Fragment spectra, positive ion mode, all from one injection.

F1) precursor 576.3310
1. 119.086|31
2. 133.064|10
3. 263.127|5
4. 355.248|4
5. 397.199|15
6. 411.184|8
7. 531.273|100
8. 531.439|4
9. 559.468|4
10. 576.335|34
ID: Neutral losses: C2H7N to 531.273. Small ions: 119.086 C9H11+. It comes off at 216 s.

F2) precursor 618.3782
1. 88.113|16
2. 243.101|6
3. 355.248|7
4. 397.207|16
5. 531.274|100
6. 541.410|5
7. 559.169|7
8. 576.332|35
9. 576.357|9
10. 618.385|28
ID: Neutral losses: C3H6 to 576.332. Small ions: 88.113 C5H14N+. It comes off at 217 s.

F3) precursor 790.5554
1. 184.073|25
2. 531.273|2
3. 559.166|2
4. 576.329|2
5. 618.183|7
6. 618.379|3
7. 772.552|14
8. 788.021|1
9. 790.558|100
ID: Ion formula probably C42H81NO10P+. Likely class: Glycerophospholipids. It comes off at 217 s.
Assigned peaks: 184.073 = C5H15NO4P+ | 576.329 = C28H51NO9P+ | 618.379 = C31H57NO9P+ | 772.552 = C42H79NO9P+ loss of H2O | 790.558 = C42H81NO10P+ (precursor)

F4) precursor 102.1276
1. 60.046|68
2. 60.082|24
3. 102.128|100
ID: Ion C6H16N+, likely [M+H]+ of C6H15N; structure open. It comes off at 218 s.

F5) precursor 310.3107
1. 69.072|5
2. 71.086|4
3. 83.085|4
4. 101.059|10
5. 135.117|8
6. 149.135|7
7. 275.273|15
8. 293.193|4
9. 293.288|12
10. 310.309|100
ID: Tentatively the lipid FA 20:1 amide (C20H39NO, [M+H]+). It comes off at 218 s.

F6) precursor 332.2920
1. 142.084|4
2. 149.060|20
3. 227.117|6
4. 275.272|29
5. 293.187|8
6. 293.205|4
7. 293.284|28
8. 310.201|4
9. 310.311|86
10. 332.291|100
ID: Ion formula probably C20H39NNaO+. It comes off at 219 s.

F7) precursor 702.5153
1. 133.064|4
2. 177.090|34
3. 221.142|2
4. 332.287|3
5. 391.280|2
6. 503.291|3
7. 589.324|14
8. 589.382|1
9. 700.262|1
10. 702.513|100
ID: Likely Soblidotin, CCC(C)C(C(CC(=O)N1CCCC1C(OC)C(C)C(=O)NCCc1ccccc1)OC)N(C)C(=O)C(NC(=O)C(C(C)C)N(C)C)C(C)C or a close isomer (C39H67N5O6, [M+H]+). A better scan would help confirm this. It comes off at 219 s.
Assigned peaks: 177.090 = C11H13O2+ | 391.280 = C19H39N2O6+ | 503.291 = C26H39N4O6+ | 702.513 = C39H68N5O6+ (precursor)
Chance of each structure for C39H67N5O6 [M+H]+: 0.11 Soblidotin, CCC(C)C(C(CC(=O)N1CCCC1C(OC)C(C)C(=O)NCCc1ccccc1)OC)N(C)C(=O)C(NC(=O)C(C(C)C)N(C)C)C(C)C | 0.89 none of these

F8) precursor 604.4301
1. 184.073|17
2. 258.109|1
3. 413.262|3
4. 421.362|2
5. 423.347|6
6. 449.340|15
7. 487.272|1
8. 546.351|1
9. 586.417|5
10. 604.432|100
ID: Probably PC O-24:2, C32H62NO7P, as [M+H]+. A better scan would help confirm this. It comes off at 222 s.
Assigned peaks: 184.073 = C5H15NO4P+ | 258.109 = C8H21NO6P+ | 423.347 = C26H47O4+ | 449.340 = C24H50O5P+ | 546.351 = C28H53NO7P+ loss of C4H10 | 604.432 = C32H63NO7P+ (precursor)

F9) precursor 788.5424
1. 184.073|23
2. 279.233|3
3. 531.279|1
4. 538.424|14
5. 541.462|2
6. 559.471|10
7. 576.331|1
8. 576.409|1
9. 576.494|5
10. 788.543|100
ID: Ion formula probably C42H79NO10P+. A better scan would help confirm this. It comes off at 229 s.
Assigned peaks: 184.073 = C5H15NO4P+ | 279.233 = C18H31O2+ | 538.424 = C28H61NO6P+ | 541.462 = C36H61O3+ | 559.471 = C36H63O4+ | 576.331 = C28H51NO9P+ | 788.543 = C42H79NO10P+ (precursor)

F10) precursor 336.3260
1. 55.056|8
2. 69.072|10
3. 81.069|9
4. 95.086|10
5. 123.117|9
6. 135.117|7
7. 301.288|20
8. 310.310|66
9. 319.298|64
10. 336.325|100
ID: Ion formula probably C22H42NO+. A better scan would help confirm this. It comes off at 233 s.
Assigned peaks: 81.069 = C6H9+ | 95.086 = C7H11+ | 123.117 = C9H15+ | 135.117 = C10H15+ | 301.288 = C22H37+ loss of H2O + NH3 | 310.310 = C20H40NO+ loss of C2H2 | 319.298 = C22H39O+ loss of NH3 | 336.325 = C22H42NO+ (precursor)

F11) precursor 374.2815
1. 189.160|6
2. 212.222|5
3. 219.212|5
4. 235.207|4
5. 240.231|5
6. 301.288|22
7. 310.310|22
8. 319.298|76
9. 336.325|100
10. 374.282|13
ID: Ion formula probably C22H41KNO+. Another ion of the same compound would help confirm this. It comes off at 233 s.
Assigned peaks: 219.212 = C16H27+ | 235.207 = C16H27O+ | 240.231 = C15H30NO+ | 301.288 = C22H37+ loss of H4KNO | 310.310 = C20H40NO+ loss of C2HK | 319.298 = C22H39O+ loss of H2KN | 374.282 = C22H41KNO+ (precursor)

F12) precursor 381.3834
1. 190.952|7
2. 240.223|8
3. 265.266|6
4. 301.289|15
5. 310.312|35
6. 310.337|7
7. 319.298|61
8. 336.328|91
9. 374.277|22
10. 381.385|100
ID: Ion formula C24H49N2O+; adduct and structure open. A better scan would help confirm this. It comes off at 233 s.
Assigned peaks: 265.266 = C17H33N2+ | 310.312 = C20H40NO+ loss of C4H9N | 336.328 = C22H42NO+ loss of C2H7N | 381.385 = C24H49N2O+ (precursor)

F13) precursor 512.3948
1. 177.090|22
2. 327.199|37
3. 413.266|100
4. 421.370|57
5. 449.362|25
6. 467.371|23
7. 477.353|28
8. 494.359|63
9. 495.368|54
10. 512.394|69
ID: Ion C29H54NO6+, likely [M+NH4]+ of C29H50O6; structure open. It comes off at 234 s.
Assigned peaks: 177.090 = C11H13O2+ | 421.370 = C27H49O3+ loss of C2H5NO3 | 449.362 = C28H49O4+ loss of CH5NO2 | 467.371 = C28H51O5+ loss of CH3NO | 477.353 = C29H49O5+ loss of H2O + NH3 | 495.368 = C29H51O6+ loss of NH3 | 512.394 = C29H54NO6+ (precursor)

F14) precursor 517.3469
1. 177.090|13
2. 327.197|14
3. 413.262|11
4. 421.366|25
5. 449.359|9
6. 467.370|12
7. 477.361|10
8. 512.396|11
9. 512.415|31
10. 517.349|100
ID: Ion formula probably C29H50NaO6+. Another ion of the same compound would help confirm this. It comes off at 234 s.

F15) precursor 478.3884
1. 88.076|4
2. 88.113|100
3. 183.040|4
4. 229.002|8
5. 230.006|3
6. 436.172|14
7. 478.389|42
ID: Ion formula probably C29H52NO4+. A better scan would help confirm this. It comes off at 236 s.
Assigned peaks: 88.113 = C5H14N+ | 478.389 = C29H52NO4+ (precursor)

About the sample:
Organism or sample type: Mus musculus
Sample: treatment: maternal Western diet plus BPA; material: plasma; time: 10 months
Dataset: Metabolomics Workbench ST000670 - GNPS - Exposure to high fat diets and bisphenol
Tags: Metabolomics Workbench, ST000670, MS analysis
